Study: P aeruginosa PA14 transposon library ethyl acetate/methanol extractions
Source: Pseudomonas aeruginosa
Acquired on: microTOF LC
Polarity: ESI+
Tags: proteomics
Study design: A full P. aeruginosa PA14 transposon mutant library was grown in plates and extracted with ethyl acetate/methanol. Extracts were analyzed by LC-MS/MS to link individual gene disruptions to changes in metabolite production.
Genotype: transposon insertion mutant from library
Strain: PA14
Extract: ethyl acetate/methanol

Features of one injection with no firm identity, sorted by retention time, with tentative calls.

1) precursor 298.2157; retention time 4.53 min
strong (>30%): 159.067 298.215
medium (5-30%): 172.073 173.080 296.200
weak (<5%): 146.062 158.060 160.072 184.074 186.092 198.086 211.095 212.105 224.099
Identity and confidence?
Ion formula probably C20H28NO+. A better scan would help confirm this.

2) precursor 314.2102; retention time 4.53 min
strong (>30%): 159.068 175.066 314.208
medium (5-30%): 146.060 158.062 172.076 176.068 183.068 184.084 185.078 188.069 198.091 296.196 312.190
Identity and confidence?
Ion formula probably C20H28NO2+.

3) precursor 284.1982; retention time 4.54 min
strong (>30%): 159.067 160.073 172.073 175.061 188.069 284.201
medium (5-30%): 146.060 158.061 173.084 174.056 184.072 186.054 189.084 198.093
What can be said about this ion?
Likely formula C19H25NO ([M+H]+, ion C19H26NO+).

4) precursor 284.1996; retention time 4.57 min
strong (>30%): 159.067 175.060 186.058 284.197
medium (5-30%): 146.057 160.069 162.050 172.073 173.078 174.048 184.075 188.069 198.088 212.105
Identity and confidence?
Ion formula probably C19H26NO+. A better scan would help confirm this.

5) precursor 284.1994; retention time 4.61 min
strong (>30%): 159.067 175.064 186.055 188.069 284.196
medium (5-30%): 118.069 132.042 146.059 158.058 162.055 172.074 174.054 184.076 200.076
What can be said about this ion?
Probably not a sample metabolite as such: calcium adduct ion, CaC13H30N3O+.

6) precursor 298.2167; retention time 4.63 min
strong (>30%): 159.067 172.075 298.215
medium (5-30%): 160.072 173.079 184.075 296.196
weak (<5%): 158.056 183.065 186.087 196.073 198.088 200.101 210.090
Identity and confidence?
[M+H]+ of C20H27NO; a weak lead is CCCCCCCCC=CCc1cc(=O)c2ccccc2[nH]1 or something close to it. Likely class: Quinolines and derivatives.
Peak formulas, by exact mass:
298.215 = C20H28NO+ precursor
184.075 = C12H10NO+
172.075 = C11H10NO+
Ranked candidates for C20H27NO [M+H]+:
0.51 CCCCCCCCC=CCc1cc(=O)c2ccccc2[nH]1
0.06 2-[(E)-dec-1-enyl]-1-methylquinolin-4-one, CCCCCCCCC=Cc1cc(=O)c2ccccc2n1C
0.04 2-octyl-1-prop-1-enylquinolin-4-one, CC=Cn1c(CCCCCCCC)cc(=O)c2ccccc21
0.39 something else

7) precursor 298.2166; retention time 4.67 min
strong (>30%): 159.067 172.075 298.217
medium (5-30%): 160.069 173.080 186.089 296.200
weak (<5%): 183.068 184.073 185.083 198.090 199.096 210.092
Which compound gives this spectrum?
[M+H]+ of C20H27NO; a weak lead is CCCCCCCCC=CCc1cc(=O)c2ccccc2[nH]1 or something close to it.
Peak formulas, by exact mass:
298.217 = C20H28NO+ precursor
198.090 = C13H12NO+
186.089 = C12H12NO+
172.075 = C11H10NO+
Ranked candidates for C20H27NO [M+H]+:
0.52 CCCCCCCCC=CCc1cc(=O)c2ccccc2[nH]1
0.06 2-[(E)-dec-1-enyl]-1-methylquinolin-4-one, CCCCCCCCC=Cc1cc(=O)c2ccccc2n1C
0.04 2-octyl-1-prop-1-enylquinolin-4-one, CC=Cn1c(CCCCCCCC)cc(=O)c2ccccc21
0.38 something else

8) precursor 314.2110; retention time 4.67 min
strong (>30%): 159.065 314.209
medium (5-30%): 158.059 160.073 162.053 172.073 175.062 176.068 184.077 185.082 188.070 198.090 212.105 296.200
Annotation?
Likely formula C20H27NO2 ([M+H]+, ion C20H28NO2+).

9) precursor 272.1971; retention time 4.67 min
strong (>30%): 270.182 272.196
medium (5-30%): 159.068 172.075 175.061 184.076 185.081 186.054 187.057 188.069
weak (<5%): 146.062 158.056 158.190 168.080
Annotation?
Probably not a sample metabolite as such: magnesium adduct ion, MgC13H27N3Na+.

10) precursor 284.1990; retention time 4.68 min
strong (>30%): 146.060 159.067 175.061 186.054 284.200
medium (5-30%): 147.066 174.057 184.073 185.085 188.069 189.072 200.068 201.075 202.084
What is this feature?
Probably not a sample metabolite as such: calcium adduct ion, CaC13H30N3O+.

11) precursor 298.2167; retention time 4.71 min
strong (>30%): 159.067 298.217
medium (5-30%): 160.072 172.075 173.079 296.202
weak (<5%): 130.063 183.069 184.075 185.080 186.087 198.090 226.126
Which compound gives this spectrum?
[M+H]+ of C20H27NO; a weak lead is CCCCCCCCC=CCc1cc(=O)c2ccccc2[nH]1 or something close to it.
Peak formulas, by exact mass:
298.217 = C20H28NO+ precursor
198.090 = C13H12NO+
184.075 = C12H10NO+
172.075 = C11H10NO+
Ranked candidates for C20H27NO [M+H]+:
0.51 CCCCCCCCC=CCc1cc(=O)c2ccccc2[nH]1
0.06 2-[(E)-dec-1-enyl]-1-methylquinolin-4-one, CCCCCCCCC=Cc1cc(=O)c2ccccc2n1C
0.04 2-octyl-1-prop-1-enylquinolin-4-one, CC=Cn1c(CCCCCCCC)cc(=O)c2ccccc21
0.39 something else

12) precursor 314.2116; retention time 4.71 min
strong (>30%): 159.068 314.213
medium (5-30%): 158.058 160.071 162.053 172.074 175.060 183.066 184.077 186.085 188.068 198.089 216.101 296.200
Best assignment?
Likely formula C20H27NO2 ([M+H]+, ion C20H28NO2+).
Peak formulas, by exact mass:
314.213 = C20H28NO2+ precursor
296.200 = C20H26NO+ (H2O lost)
216.101 = C13H14NO2+ (C7H14 lost)
188.068 = C11H10NO2+
184.077 = C12H10NO+
162.053 = C9H8NO2+
Ranked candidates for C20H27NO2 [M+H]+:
0.30 2-((Z)-undec-4'-enyl)-4-hydroxyquinoline N-oxide, CCCCCCC=CCCCc1cc(O)c2ccccc2[n+]1[O-]
0.70 something else

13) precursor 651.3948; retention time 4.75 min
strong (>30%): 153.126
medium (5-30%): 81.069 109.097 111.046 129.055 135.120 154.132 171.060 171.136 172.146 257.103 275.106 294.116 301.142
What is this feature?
[M+H]+ of C32H58O13; a weak lead is Rha-Rha-C10-C10, CCCCCCCC(CC(=O)O)OC(=O)CC(CCCCCCC)OC1OC(C)C(O)C(O)C1OC1OC(C)C(O)C(O)C1O or something close to it.
Peak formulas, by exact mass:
301.142 = C18H21O4+
275.106 = C19H15O2+
257.103 = C12H17O6+
171.136 = C10H19O2+
153.126 = C10H17O+
129.055 = C6H9O3+
81.069 = C6H9+
Ranked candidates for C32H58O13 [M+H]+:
0.58 Rha-Rha-C10-C10, CCCCCCCC(CC(=O)O)OC(=O)CC(CCCCCCC)OC1OC(C)C(O)C(O)C1OC1OC(C)C(O)C(O)C1O
0.12 CCCCCCCC(CC(=O)O)OC(=O)CC(CCCCCCC)OC1OC(C)C(O)C(OC2OC(C)C(O)C(O)C2O)C1O
0.30 something else

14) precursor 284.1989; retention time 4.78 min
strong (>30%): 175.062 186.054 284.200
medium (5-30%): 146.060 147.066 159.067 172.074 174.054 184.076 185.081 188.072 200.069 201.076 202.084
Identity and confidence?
Probably not a sample metabolite as such: calcium adduct ion, CaC13H30N3O+.

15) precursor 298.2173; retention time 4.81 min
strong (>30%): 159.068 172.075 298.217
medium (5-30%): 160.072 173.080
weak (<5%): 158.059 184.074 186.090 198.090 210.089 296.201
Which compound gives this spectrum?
[M+H]+ of C20H27NO; a weak lead is CCCCCCCCC=CCc1cc(=O)c2ccccc2[nH]1 or something close to it. Likely class: Quinolines and derivatives.
Peak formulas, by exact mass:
298.217 = C20H28NO+ precursor
198.090 = C13H12NO+
186.090 = C12H12NO+
184.074 = C12H10NO+
172.075 = C11H10NO+
158.059 = C10H8NO+
Ranked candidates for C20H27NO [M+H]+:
0.53 CCCCCCCCC=CCc1cc(=O)c2ccccc2[nH]1
0.06 2-[(E)-dec-1-enyl]-1-methylquinolin-4-one, CCCCCCCCC=Cc1cc(=O)c2ccccc2n1C
0.04 2-octyl-1-prop-1-enylquinolin-4-one, CC=Cn1c(CCCCCCCC)cc(=O)c2ccccc21
0.37 something else
